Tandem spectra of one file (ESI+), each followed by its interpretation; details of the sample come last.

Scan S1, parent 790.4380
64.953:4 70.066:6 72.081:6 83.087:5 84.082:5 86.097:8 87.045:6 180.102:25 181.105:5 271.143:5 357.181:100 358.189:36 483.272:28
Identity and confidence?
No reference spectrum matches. No confident formula. Small ions: 87.045 C4H7O2+, 86.097 C5H12N+, 72.081 C4H10N+. Retention time: 3.6 min.

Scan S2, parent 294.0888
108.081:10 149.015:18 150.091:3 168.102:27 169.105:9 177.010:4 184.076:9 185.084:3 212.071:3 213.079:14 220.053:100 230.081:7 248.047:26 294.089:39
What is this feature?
Ion C15H17ClNO3+, likely [M+H]+ of C15H16ClNO3; structure open. Confidence 0.84. Retention time: 3.7 min.
Assigned peaks: 108.081 = C7H10N+; 149.015 = C9H6Cl+; 168.102 = C9H14NO2+; 177.010 = C10H6ClO+; 184.076 = C12H10NO+; 213.079 = C13H11NO2+•; 220.053 = C12H11ClNO+; 230.081 = C13H12NO3+; 248.047 = C13H11ClNO2+; 294.089 = precursor

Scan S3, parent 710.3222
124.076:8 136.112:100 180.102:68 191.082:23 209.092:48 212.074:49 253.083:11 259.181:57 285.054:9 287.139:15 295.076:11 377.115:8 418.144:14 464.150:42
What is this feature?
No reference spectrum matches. Formula candidates: C44H44N3O6+ (score 0.09, explains 92%). Small ions: 136.112 C9H14N+, 124.076 C7H10NO+. Retention time: 3.8 min.

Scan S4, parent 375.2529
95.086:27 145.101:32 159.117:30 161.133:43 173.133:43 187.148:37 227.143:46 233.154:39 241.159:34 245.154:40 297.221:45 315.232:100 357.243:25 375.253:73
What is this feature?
Composition C23H35O4+; not identified further. Confidence 0.98. Retention time: 3.4 min.
Assigned peaks: 95.086 = C7H11+; 145.101 = C11H13+; 159.117 = C12H15+; 161.133 = C12H17+; 173.133 = C13H17+; 187.148 = C14H19+; 227.143 = C16H19O+; 233.154 = C15H21O2+; 241.159 = C17H21O+; 245.154 = C16H21O2+; 297.221 = C21H29O+; 357.243 = C23H33O3+; 375.253 = precursor

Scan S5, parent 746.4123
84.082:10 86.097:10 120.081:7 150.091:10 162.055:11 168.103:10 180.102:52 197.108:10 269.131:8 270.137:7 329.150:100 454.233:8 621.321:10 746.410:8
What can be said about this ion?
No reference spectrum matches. No confident formula. Small ions: 120.081 C8H10N+, 86.097 C5H12N+, 84.082 C5H10N+. Retention time: 3.7 min.

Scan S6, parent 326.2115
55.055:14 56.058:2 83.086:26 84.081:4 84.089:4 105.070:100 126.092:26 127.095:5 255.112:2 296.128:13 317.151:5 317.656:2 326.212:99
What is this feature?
Ion C21H28NO2+, likely [M+H]+ of C21H27NO2; structure open. Confidence 0.79. Retention time: 3.4 min.
Assigned peaks: 55.055 = C4H7+; 83.086 = C6H11+; 105.070 = C8H9+; 126.092 = C7H12NO+; 326.212 = precursor

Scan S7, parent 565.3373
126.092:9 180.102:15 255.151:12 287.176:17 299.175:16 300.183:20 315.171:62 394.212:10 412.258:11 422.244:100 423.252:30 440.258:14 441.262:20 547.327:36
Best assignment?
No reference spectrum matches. No confident formula. Precursor loses H2O to 547.327. Small ions: 126.092 C7H12NO+. Retention time: 3.6 min.

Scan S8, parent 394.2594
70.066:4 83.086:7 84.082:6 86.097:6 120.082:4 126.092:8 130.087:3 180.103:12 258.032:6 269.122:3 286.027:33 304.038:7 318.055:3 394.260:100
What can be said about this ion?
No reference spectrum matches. No confident formula. Small ions: 130.087 C6H12NO2+, 126.092 C7H12NO+, 120.082 C8H10N+, 84.082 C5H10N+. Retention time: 3.2 min.

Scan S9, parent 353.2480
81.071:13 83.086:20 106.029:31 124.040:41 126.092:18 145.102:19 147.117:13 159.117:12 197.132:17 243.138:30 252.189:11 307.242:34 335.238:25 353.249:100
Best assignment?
Ion C24H33O2+, likely [M+H-2H2O]+ of C24H36O4; structure open. Class: Steroids and steroid derivatives. Confidence 0.82. Retention time: 3.6 min.
Assigned peaks: 81.071 = C6H9+; 83.086 = C6H11+; 145.102 = C11H13+; 147.117 = C11H15+; 159.117 = C12H15+; 197.132 = C15H17+; 243.138 = C16H19O2+; 252.189 = C19H24+•; 307.242 = C23H31+; 335.238 = C24H31O+; 353.249 = precursor
Chance of each structure for C24H36O4 [M+H-2H2O]+: 9(11),(5beta)-Cholenic acid-3alpha-ol-12-one, CC(CCC(=O)O)C1CCC2C3CCC4CC(O)CCC4(C)C3=CC(=O)C12C, p=17%; other, p=83%

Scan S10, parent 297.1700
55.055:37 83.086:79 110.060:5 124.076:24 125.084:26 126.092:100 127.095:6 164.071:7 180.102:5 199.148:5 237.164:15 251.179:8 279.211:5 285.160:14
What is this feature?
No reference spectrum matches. No confident formula. Small ions: 126.092 C7H12NO+, 124.076 C7H10NO+, 83.086 C6H11+. Retention time: 3.4 min.

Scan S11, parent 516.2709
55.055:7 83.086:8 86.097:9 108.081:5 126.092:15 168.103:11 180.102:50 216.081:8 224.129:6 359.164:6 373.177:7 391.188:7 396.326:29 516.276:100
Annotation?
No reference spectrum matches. No confident formula. Small ions: 168.103 C9H14NO2+, 126.092 C7H12NO+, 108.081 C7H10N+, 83.086 C6H11+. Retention time: 3.5 min.

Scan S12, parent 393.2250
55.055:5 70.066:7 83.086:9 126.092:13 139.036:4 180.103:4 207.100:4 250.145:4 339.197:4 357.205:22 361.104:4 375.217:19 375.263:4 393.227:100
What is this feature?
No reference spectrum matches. No confident formula. Precursor loses H2O to 375.217, 2 H2O to 357.205. Small ions: 126.092 C7H12NO+, 83.086 C6H11+, 70.066 C4H8N+. Retention time: 3.7 min.

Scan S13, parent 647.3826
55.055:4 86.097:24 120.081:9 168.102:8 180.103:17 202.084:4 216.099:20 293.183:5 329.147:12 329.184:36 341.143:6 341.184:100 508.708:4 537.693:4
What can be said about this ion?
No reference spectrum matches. Formula candidates: C35H56N2O7P+ (score 0.11, explains 87%). Small ions: 120.081 C8H10N+, 86.097 C5H12N+. Retention time: 3.7 min.

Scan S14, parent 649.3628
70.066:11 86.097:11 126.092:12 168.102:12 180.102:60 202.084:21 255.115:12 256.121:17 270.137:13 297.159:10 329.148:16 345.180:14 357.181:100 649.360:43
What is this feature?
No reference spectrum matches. No confident formula. Small ions: 126.092 C7H12NO+, 86.097 C5H12N+, 70.066 C4H8N+. Retention time: 3.6 min.

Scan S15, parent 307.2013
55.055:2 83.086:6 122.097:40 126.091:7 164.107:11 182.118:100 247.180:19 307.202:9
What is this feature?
Tentative composition C17H27N2O3+. Confidence 0.51. Retention time: 3.6 min.
Assigned peaks: 83.086 = C6H11+; 122.097 = C8H12N+; 126.091 = C7H12NO+; 164.107 = C10H14NO+; 182.118 = C10H16NO2+; 247.180 = C15H23N2O+; 307.202 = precursor

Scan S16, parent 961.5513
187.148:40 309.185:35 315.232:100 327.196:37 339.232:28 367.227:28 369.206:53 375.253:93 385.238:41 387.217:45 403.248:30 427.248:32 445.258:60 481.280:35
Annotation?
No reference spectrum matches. No confident formula. Retention time: 3.4 min.

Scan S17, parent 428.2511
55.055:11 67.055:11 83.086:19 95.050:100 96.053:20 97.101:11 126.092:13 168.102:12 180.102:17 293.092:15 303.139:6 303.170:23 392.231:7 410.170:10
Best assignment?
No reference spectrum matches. No confident formula. Small ions: 126.092 C7H12NO+, 97.101 C7H13+, 95.050 C6H7O+, 83.086 C6H11+, 67.055 C5H7+. Retention time: 3.8 min.

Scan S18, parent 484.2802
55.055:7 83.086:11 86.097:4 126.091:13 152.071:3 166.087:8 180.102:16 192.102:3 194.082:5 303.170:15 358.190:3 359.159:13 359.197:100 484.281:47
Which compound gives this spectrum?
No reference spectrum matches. No confident formula. Small ions: 166.087 C9H12NO2+, 126.091 C7H12NO+, 83.086 C6H11+. Retention time: 3.4 min.

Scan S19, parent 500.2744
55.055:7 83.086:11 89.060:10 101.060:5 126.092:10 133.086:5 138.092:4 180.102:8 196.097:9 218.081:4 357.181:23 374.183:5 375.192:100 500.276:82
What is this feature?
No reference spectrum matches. No confident formula. Small ions: 126.092 C7H12NO+, 101.060 C5H9O2+, 89.060 C4H9O2+, 83.086 C6H11+. Retention time: 3.2 min.

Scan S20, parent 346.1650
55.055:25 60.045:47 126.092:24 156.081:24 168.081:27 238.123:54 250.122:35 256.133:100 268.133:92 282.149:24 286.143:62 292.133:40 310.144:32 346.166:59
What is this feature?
Ion C19H24NO5+, likely [M+H]+ of C19H23NO5; structure open. Confidence 0.71. Retention time: 3.4 min.
Assigned peaks: 55.055 = C4H7+; 60.045 = C2H6NO+; 126.092 = C7H12NO+; 156.081 = C11H10N+; 168.081 = C12H10N+; 238.123 = C16H16NO+; 256.133 = C16H18NO2+; 268.133 = C17H18NO2+; 292.133 = C19H18NO2+; 310.144 = C19H20NO3+; 346.166 = precursor

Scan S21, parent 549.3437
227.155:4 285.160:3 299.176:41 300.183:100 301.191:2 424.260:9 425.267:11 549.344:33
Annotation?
Tentative composition C32H45N4O4+. This scan alone may not settle the call. Confidence 0.78. Retention time: 3.8 min.
Assigned peaks: 299.176 = C18H23N2O2+; 300.183 = C18H24N2O2+•; 424.260 = C25H34N3O3+; 425.267 = C25H35N3O3+•; 549.344 = precursor

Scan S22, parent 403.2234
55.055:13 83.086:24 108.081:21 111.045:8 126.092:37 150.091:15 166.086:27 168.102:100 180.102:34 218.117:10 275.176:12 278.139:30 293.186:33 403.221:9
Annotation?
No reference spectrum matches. Formula candidates: C22H31N2O5+ (score 0.38, explains 75%). Small ions: 126.092 C7H12NO+, 111.045 C6H7O2+, 108.081 C7H10N+, 83.086 C6H11+. Retention time: 3.5 min.

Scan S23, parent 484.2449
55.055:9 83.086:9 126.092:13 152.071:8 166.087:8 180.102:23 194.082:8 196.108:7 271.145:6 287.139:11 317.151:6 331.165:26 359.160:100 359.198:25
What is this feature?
Composition C26H34N3O6+; not identified further. Retention time: 3.6 min.

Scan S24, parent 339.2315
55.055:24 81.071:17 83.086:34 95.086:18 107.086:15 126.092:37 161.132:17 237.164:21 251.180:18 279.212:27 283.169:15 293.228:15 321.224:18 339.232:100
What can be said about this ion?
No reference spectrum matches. No confident formula. Precursor loses CH2O2 to 293.228, C4H8 to 283.169, C2H4O2 to 279.212. Small ions: 126.092 C7H12NO+, 107.086 C8H11+, 95.086 C7H11+, 83.086 C6H11+, 81.071 C6H9+. Retention time: 3.5 min.

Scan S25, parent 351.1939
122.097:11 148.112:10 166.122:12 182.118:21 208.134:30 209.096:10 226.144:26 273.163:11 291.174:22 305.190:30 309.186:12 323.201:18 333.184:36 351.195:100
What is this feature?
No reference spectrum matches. No confident formula. Precursor loses H2O to 333.184, CO to 323.201, CH2O2 to 305.190, C2H4O2 to 291.174. Small ions: 148.112 C10H14N+, 122.097 C8H12N+. Retention time: 3.4 min.

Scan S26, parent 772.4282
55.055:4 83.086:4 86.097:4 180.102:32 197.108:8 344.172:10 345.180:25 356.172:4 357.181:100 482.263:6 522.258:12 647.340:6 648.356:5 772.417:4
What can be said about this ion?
Tentative composition C43H58N5O8+. Confidence 0.50. Retention time: 3.7 min.
Assigned peaks: 83.086 = C6H11+; 86.097 = C5H12N+; 180.102 = C10H14NO2+; 197.108 = C13H13N2+; 482.263 = C22H36N5O7+; 522.258 = C24H36N5O8+; 648.356 = C38H50NO8+

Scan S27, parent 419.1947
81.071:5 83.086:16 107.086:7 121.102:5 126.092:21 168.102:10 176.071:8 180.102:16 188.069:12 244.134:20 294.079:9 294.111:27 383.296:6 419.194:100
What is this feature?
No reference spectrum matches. No confident formula. Small ions: 126.092 C7H12NO+, 121.102 C9H13+, 107.086 C8H11+, 83.086 C6H11+, 81.071 C6H9+. Retention time: 3.7 min.

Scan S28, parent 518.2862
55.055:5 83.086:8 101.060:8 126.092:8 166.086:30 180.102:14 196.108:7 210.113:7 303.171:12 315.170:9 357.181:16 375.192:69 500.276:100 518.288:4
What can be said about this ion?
A weak lead: PC 15:0, C23H46NO8P, [M+Na]+. Another ion of the same compound would help confirm this. Confidence 0.70. Retention time: 3.3 min.
Assigned peaks: 55.055 = C4H7+; 83.086 = C6H11+; 101.060 = C5H9O2+; 126.092 = C7H12NO+; 166.086 = C9H12NO2+; 180.102 = C10H14NO2+; 210.113 = C11H16NO3+; 303.171 = C13H29NaO4P+; 315.170 = C14H29NaO4P+; 357.181 = C16H31NaO5P+; 375.192 = C16H33NaO6P+; 500.276 = C23H44NNaO7P+; 518.288 = precursor

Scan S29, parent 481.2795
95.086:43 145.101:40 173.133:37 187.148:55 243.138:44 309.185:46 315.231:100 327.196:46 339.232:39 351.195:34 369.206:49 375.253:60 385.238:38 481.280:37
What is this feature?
Tentative composition C26H41O8+. Confidence 0.76. Retention time: 3.5 min.
Assigned peaks: 95.086 = C7H11+; 145.101 = C11H13+; 173.133 = C13H17+; 187.148 = C14H19+; 243.138 = C16H19O2+; 339.232 = C23H31O2+; 351.195 = C23H27O3+; 369.206 = C23H29O4+; 375.253 = C23H35O4+; 385.238 = C24H33O4+; 481.280 = precursor

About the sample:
Organism: Homo sapiens
MS platform: Q Exactive
Run details: method: C18 reverse phase, ESI positive, Q Exactive; clinical group: rheumatoid arthritis; treatment: anti-inflammatory diet; time: visit T1; material: feces; extract: methanol-water (1:1)
Data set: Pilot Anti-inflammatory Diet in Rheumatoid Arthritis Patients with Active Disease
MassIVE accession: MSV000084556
